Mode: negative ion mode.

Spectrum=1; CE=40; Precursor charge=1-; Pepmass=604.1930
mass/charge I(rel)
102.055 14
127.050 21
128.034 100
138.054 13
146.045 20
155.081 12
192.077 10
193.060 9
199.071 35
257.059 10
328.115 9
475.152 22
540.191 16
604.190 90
Fragments with one fitting formula: 128.034 C5H6NO3-, 102.055 C4H8NO2-. Formula candidates: C31H30N3O10- 0.22. RT 2.0 min.

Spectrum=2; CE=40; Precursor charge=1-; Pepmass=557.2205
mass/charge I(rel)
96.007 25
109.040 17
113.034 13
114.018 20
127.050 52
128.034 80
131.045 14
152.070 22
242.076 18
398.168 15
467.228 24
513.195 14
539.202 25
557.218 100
Fragments with one fitting formula: 128.034 C5H6NO3-, 114.018 C4H4NO3-, 113.034 C4H5N2O2-. RT 2.0 min.

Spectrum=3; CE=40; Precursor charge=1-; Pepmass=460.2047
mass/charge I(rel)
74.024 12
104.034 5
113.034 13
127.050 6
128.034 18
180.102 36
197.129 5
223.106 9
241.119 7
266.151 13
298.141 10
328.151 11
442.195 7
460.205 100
Reads as magnesium adduct ion (MgC16H38NO10S-). Estimated probability 0.50. RT 2.0 min.
